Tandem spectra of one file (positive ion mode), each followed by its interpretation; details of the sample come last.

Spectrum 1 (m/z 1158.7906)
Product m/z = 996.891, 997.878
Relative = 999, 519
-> Tentative composition C60H113NNaO18+. This ion alone may not settle the call. It comes off at 23.9 min.

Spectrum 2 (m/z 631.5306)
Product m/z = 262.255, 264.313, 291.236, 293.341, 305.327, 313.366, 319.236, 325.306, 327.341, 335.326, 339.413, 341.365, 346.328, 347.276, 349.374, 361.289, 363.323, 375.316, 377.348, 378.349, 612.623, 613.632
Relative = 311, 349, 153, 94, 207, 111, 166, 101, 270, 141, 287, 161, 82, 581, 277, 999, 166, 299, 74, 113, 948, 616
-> Tentative composition C38H72NaO5+. This ion alone may not settle the call. It comes off at 24.0 min.

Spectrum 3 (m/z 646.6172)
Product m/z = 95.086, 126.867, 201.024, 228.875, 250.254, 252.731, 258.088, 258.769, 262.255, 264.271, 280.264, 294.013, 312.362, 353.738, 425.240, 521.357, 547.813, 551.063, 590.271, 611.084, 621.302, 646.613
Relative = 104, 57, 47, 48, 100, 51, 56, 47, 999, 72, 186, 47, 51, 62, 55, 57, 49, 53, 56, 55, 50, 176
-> Likely formula C42H79NO3 ([M+H]+, ion C42H80NO3+). This scan alone may not settle the call. Estimated probability 0.88. It comes off at 23.9 min.
Annotated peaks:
95.086 = C7H11+
250.254 = C17H32N+
262.255 = C18H32N+
264.271 = C18H34N+
280.264 = C18H34NO+
646.613 = C42H80NO3+ precursor

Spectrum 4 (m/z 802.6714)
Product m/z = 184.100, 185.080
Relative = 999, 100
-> Tentative composition C46H93NO7P+. This scan alone may not settle the call. It comes off at 24.1 min.

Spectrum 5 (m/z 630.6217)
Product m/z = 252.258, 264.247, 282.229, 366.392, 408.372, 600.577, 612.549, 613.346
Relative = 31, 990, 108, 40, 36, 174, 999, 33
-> Tentative composition C42H80NO2+. This scan alone may not settle the call. It comes off at 23.7 min.

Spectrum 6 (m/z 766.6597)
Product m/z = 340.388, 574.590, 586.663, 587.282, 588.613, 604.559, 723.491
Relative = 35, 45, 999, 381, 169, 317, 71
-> Ion formula C46H88NO7+; adduct and structure open. This scan alone may not settle the call. It comes off at 23.7 min.

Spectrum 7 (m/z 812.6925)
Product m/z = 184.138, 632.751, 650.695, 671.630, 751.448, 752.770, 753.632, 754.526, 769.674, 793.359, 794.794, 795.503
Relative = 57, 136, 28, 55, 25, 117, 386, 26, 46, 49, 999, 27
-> Tentative composition C48H92NO8+. The selected precursor is its M+2 isotope peak. It comes off at 23.7 min.

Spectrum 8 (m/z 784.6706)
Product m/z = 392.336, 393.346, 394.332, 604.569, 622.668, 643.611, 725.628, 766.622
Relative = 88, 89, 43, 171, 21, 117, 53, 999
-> Tentative composition C46H90NO8+. This scan alone may not settle the call. Much of the strong signal is not assigned to this ion. It comes off at 23.7 min.

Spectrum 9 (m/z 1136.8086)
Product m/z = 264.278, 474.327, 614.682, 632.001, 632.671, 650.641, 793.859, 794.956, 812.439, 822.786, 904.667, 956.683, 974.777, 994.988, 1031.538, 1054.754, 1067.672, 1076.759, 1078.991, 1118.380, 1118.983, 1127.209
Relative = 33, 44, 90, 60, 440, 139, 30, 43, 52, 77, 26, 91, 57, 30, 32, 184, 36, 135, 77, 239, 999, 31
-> Tentative composition C60H114NO18+. This scan alone may not settle the call. It comes off at 23.9 min.

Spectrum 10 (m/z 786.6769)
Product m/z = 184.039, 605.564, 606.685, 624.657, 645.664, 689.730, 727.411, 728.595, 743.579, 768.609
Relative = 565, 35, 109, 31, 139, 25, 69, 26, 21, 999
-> Tentative composition C46H90NO8+. The selected precursor is its M+2 isotope peak. It comes off at 23.8 min.

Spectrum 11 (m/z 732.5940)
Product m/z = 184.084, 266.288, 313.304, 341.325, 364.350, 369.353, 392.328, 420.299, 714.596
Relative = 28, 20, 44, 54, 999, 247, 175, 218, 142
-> Tentative composition C41H83NO7P+. Much of the strong signal is not assigned to this ion. It comes off at 24.1 min.

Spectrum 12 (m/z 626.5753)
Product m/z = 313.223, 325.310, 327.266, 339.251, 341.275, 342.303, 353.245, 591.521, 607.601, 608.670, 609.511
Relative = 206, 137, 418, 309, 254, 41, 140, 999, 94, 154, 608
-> Tentative composition C38H76NO5+. This scan alone may not settle the call. It comes off at 24.0 min.

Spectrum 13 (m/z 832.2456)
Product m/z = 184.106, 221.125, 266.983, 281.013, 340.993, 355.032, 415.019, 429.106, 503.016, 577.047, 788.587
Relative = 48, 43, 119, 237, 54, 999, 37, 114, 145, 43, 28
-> Likely siloxane background ion. This scan alone may not settle the call. Estimated probability 0.93. It comes off at 23.8 min.

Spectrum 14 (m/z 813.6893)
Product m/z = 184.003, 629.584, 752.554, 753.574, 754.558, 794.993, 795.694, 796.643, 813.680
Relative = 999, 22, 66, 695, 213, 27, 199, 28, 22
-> Tentative composition C47H94N2O6P+. This scan alone may not settle the call. Much of the strong signal is not assigned to this ion. It comes off at 23.9 min.

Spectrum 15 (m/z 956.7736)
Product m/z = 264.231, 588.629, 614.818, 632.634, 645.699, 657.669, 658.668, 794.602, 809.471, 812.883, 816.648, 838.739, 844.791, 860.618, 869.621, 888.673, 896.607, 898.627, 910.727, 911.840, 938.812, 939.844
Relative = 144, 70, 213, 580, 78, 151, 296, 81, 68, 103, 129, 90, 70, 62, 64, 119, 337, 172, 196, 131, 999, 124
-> Tentative composition C62H102NO6+. This scan alone may not settle the call. It comes off at 23.8 min.

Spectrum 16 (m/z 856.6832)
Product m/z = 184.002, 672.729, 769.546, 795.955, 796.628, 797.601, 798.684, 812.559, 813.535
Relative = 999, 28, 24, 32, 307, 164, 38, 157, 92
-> Tentatively the lipid PE 44:2 (C49H94NO8P, [M+H]+). Estimated probability 0.51. It comes off at 23.9 min.
Annotated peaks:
184.002 = C3H7NO6P+
796.628 = C46H87NO7P+

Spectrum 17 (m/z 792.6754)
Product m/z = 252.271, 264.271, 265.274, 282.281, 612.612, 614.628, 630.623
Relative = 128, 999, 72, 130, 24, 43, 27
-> Probably HexCer 42:2;O2, C48H91NO8, as [M+H-H2O]+. Estimated probability 0.82. It comes off at 23.7 min.
Annotated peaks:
252.271 = C17H34N+
264.271 = C18H34N+
282.281 = C18H36NO+
614.628 = C42H80NO+

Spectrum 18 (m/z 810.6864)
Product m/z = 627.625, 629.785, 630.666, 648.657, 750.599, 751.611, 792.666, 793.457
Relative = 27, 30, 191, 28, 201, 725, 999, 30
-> Tentative composition C48H92NO8+. This scan alone may not settle the call. It comes off at 23.7 min.

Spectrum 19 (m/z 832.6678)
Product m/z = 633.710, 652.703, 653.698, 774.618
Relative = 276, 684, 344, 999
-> Tentative composition C48H91NNaO8+. This ion alone may not settle the call. It comes off at 23.7 min.

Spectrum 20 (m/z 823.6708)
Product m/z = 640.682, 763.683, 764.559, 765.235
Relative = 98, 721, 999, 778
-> Ion formula C46H93N2NaO6P+; adduct and structure open. This scan alone may not settle the call. Much of the strong signal is not assigned to this ion. It comes off at 24.0 min.

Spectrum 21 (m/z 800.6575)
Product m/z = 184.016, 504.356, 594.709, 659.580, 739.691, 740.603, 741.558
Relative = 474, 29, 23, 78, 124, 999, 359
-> Ion formula C46H91NO7P+; adduct and structure open. This scan alone may not settle the call. It comes off at 24.0 min.

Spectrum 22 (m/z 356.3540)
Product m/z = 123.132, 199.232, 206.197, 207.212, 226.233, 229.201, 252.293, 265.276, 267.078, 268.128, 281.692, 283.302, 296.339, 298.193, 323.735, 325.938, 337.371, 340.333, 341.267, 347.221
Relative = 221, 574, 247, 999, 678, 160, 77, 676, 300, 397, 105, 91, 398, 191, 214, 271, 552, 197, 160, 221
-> Ion formula C22H46NO2+; adduct and structure open. It comes off at 23.9 min.

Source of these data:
Species: Homo sapiens
MS platform: LTQ Orbitrap Velos
Sample: time: 48 h; treatment: viral protein orf9b plasmid; material: cells; strain: HEK293T
Data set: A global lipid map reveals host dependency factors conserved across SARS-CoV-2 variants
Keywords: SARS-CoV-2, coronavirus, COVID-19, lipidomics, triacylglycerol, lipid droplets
